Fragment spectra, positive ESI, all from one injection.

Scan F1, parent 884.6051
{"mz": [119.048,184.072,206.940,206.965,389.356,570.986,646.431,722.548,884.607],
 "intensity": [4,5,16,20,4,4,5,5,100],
 "label": ["C6H8NaO+","","","C4HNO9+•","","","","","C46H87NNaO13+ (precursor)"]}
ID: A weak lead: Hex2Cer 34:1;O2, C46H87NO13, [M+Na]+. Another ion of the same compound would help confirm this. Observed at 626 s.

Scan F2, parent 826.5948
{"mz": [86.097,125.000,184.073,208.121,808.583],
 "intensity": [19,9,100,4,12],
 "label": ["C5H12N+","C2H6O4P+","C5H15NO4P+","",""]}
ID: Likely formula C46H84NO9P ([M+H]+, ion C46H85NO9P+). Likely class: Glycerophospholipids. Observed at 431 s.

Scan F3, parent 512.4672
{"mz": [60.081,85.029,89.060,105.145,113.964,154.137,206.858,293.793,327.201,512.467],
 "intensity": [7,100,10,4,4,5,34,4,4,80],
 "label": ["C3H10N+","C4H5O2+","","","","","","","","C31H62NO4+ (precursor)"]}
ID: The ion is C31H62NO4+. A better scan would help confirm this. Observed at 388 s.

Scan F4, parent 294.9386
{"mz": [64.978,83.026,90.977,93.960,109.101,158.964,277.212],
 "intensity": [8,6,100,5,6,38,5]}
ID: Reads as inorganic or metal-containing ion. Observed at 473 s.

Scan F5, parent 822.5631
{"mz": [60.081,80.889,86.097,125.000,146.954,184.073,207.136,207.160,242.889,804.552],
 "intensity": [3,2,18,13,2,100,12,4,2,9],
 "label": ["","","C5H12N+","C2H6O4P+","","C5H15NO4P+","","C10H23O4+","",""]}
ID: Likely formula C46H80NO9P ([M+H]+, ion C46H81NO9P+). Observed at 367 s.

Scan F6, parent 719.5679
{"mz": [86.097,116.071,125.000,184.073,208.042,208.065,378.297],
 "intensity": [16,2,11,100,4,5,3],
 "label": ["C5H12N+","","C2H6O4P+","C5H15NO4P+","","",""]}
ID: Likely formula C39H79N2O7P ([M+H]+, ion C39H80N2O7P+). Observed at 577 s.

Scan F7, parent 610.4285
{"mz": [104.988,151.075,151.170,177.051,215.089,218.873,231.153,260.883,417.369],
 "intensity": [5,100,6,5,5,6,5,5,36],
 "label": ["","C9H11O2+","","","","","","",""]}
ID: Likely formula C34H56O8 ([M+NH4]+, ion C34H60NO8+). A better scan would help confirm this. Observed at 269 s.
Candidates for C34H56O8 [M+NH4]+, with the chance of each: Cc1c(OC2OC(C(=O)O)C(O)C(O)C2O)cc2c(c1C)OC(C)(CCCC(C)CCCC(C)CCCC(C)C)CC2 (in silico) 14% | other 86%

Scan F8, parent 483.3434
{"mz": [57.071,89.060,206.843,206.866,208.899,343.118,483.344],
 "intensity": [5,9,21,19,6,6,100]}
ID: Tentative composition C24H52O7P+. Observed at 516 s.

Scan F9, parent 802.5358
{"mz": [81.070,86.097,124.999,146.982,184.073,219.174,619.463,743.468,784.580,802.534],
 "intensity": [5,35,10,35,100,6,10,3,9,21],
 "label": ["C6H9+","C5H12N+","","C2H5NaO4P+","","C15H23O+","","","","C44H78NNaO8P+ (precursor)"]}
ID: Tentative composition C44H78NNaO8P+. Observed at 449 s.

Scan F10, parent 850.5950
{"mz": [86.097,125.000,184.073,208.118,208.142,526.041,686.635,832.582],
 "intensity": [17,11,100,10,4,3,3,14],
 "label": ["C5H12N+","C2H6O4P+","C5H15NO4P+","C8H18NO5+","","","",""]}
ID: Likely formula C48H84NO9P ([M+H]+, ion C48H85NO9P+). Observed at 413 s.

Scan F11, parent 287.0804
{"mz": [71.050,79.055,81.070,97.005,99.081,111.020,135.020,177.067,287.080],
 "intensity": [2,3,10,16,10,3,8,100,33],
 "label": ["","","C6H9+","CH6O3P+","C6H11O+","","C4H8O3P+","C7H14O3P+","C9H21O6P2+ (precursor)"]}
ID: [M+H]+ of C9H20O6P2; a weak lead is CCC1(COP(C)(=O)OC)COP(C)(=O)OC1 or something close to it. Observed at 599 s.
Candidates for C9H20O6P2 [M+H]+, with the chance of each: CCC1(COP(C)(=O)OC)COP(C)(=O)OC1 48% | other 52%

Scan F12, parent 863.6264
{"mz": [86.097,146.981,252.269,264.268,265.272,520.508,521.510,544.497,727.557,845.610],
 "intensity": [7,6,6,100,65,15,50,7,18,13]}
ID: Tentative composition C46H88NO13+. What was isolated is the M+1 isotope of that ion. Observed at 626 s.

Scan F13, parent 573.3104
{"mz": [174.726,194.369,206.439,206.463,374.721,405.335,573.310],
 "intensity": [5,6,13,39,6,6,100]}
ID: The ion is C34H47NaO4P+. Another ion of the same compound would help confirm this. Observed at 336 s.

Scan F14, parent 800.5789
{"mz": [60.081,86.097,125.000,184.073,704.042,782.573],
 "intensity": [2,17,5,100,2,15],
 "label": ["","C5H12N+","C2H6O4P+","C5H15NO4P+","","C44H81NO8P+ (H2O lost)"]}
ID: Tentative composition C44H83NO9P+. Observed at 365 s.

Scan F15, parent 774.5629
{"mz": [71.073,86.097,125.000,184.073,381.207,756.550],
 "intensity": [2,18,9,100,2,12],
 "label": ["","C5H12N+","C2H6O4P+","C5H15NO4P+","",""]}
ID: Likely formula C42H80NO9P ([M+H]+, ion C42H81NO9P+). Likely class: Glycerophospholipids. Observed at 269 s.

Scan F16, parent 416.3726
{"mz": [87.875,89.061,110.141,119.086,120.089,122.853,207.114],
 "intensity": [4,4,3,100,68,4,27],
 "label": ["","","","C9H11+","","",""]}
ID: Tentative composition C24H50NO4+. Observed at 216 s.

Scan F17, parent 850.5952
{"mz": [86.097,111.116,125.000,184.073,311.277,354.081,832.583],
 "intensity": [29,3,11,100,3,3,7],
 "label": ["C5H12N+","","C2H6O4P+","C5H15NO4P+","","",""]}
ID: Likely formula C48H84NO9P ([M+H]+, ion C48H85NO9P+). Observed at 462 s.

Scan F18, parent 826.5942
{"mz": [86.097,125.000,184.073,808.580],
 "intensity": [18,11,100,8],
 "label": ["C5H12N+","C2H6O4P+","C5H15NO4P+",""]}
ID: Likely formula C46H84NO9P ([M+H]+, ion C46H85NO9P+). Observed at 555 s.

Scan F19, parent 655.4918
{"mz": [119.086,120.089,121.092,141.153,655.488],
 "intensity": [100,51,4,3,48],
 "label": ["C9H11+","","","","C39H68NaO6+ (precursor)"]}
ID: Tentative composition C39H68NaO6+. Observed at 370 s.

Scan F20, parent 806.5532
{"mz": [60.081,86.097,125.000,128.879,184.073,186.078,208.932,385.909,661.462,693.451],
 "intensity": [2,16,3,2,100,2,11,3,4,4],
 "label": ["","C5H12N+","","","C5H15NO4P+","","","","",""]}
ID: Likely formula C42H80NO11P ([M+H]+, ion C42H81NO11P+). Observed at 450 s.

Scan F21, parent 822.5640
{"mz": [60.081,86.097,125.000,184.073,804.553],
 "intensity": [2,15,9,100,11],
 "label": ["","C5H12N+","C2H6O4P+","C5H15NO4P+","C46H79NO8P+ (H2O lost)"]}
ID: Likely formula C46H80NO9P ([M+H]+, ion C46H81NO9P+). Observed at 347 s.

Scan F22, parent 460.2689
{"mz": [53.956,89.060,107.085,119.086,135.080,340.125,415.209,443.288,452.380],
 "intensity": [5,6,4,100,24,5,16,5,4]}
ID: By mass alone: 119.086 C9H11+, 89.060 C4H9O2+. Formula candidates: C26H38NO6+ (60% of fragment height). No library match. Observed at 564 s.

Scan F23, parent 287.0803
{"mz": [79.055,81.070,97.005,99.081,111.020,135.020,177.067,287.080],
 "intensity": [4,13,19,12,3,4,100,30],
 "label": ["C6H7+","C6H9+","CH6O3P+","C6H11O+","","","C7H14O3P+","C9H21O6P2+ (precursor)"]}
ID: [M+H]+ of C9H20O6P2; a weak lead is CCC1(COP(C)(=O)OC)COP(C)(=O)OC1 or something close to it. Observed at 509 s.
Candidates for C9H20O6P2 [M+H]+, with the chance of each: CCC1(COP(C)(=O)OC)COP(C)(=O)OC1 48% | other 52%

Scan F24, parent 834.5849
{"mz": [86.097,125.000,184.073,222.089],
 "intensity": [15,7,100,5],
 "label": ["C5H12N+","C2H6O4P+","C5H15NO4P+","C8H17NO4P+"]}
ID: A weak lead: PC 36:2;O3, C44H84NO11P, [M+H]+. Observed at 562 s.

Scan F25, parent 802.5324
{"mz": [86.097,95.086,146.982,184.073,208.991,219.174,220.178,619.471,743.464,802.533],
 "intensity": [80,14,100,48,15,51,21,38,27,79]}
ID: Precursor loses C3H9N to 743.464. By mass alone: 95.086 C7H11+, 86.097 C5H12N+. No formula scored well. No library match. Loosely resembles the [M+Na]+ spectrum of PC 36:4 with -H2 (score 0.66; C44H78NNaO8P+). Observed at 527 s.

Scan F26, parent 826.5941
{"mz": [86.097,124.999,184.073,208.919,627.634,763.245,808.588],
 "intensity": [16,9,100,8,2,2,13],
 "label": ["C5H12N+","C2H6O4P+","C5H15NO4P+","","","","C46H83NO8P+ (H2O lost)"]}
ID: Likely the lipid PC 38:4;O (C46H84NO9P, [M+H]+). Observed at 500 s.

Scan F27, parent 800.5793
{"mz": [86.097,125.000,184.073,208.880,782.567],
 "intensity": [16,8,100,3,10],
 "label": ["C5H12N+","C2H6O4P+","C5H15NO4P+","",""]}
ID: Tentative composition C44H83NO9P+. Likely class: Glycerophospholipids. Observed at 305 s.

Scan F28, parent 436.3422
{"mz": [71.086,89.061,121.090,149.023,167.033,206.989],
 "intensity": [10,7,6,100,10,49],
 "label": ["C5H11+","","","C8H5O3+","",""]}
ID: Tentative composition C26H46NO4+. Another ion of the same compound would help confirm this. Observed at 321 s.

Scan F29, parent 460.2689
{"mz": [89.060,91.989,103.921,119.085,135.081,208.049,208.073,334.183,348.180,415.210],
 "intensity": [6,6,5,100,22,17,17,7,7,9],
 "label": ["","","","C9H11+","C9H11O+","","C11H12O4+•","","",""]}
ID: Tentative composition C26H38NO6+. A better scan would help confirm this. Observed at 602 s.

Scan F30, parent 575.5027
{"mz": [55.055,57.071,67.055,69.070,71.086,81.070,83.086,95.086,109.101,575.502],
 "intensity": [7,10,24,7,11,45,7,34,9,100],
 "label": ["C4H7+","C4H9+","C5H7+","C5H9+","C5H11+","C6H9+","C6H11+","C7H11+","C8H13+","C37H67O4+ (precursor)"]}
ID: Likely formula C37H68O5 ([M+H-H2O]+, ion C37H67O4+). Observed at 563 s.

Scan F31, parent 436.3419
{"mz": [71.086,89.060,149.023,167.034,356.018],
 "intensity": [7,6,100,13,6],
 "label": ["C5H11+","","C8H5O3+","C8H7O4+",""]}
ID: Likely formula C26H42O4 ([M+NH4]+, ion C26H46NO4+). Observed at 596 s.
Candidates for C26H42O4 [M+NH4]+, with the chance of each: Dinonyl phthalate, CCCCCCCCCOC(=O)c1ccccc1C(=O)OCCCCCCCCC 11% | Octyl decyl phthalate, CCCCCCCCCCOC(=O)c1ccccc1C(=O)OCCCCCCCC 5% | 1-O-heptyl 2-O-undecyl benzene-1,2-dicarboxylate, CCCCCCCCCCCOC(=O)c1ccccc1C(=O)OCCCCCCC 4% | bis(2-ethylheptyl) benzene-1,2-dicarboxylate, CCCCCC(CC)COC(=O)c1ccccc1C(=O)OCC(CC)CCCCC 3% | other 77%

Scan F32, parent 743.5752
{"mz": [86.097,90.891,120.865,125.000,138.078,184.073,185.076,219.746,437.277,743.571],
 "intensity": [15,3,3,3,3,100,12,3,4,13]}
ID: A weak lead: PC O-34:3, C42H80NO7P, [M+H]+. What was isolated is the M+1 isotope of that ion. Observed at 629 s.

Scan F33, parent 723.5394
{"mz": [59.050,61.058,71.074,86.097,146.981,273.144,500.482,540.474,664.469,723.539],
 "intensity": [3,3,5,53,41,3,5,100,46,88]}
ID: Precursor loses C3H9N to 664.469. By mass alone: 86.097 C5H12N+. Formula candidates: C39H77N2NaO6P+ (80% of fragment height). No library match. Observed at 499 s.

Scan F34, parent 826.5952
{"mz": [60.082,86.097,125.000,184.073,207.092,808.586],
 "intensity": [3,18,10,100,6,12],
 "label": ["","C5H12N+","C2H6O4P+","C5H15NO4P+","","C46H83NO8P+ (H2O lost)"]}
ID: Likely formula C46H84NO9P ([M+H]+, ion C46H85NO9P+). Observed at 472 s.

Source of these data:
Source: Homo sapiens
Mass spectrometer: Q-Exactive HF
This injection: time: before training; treatment: before mindfulness training (control)
Data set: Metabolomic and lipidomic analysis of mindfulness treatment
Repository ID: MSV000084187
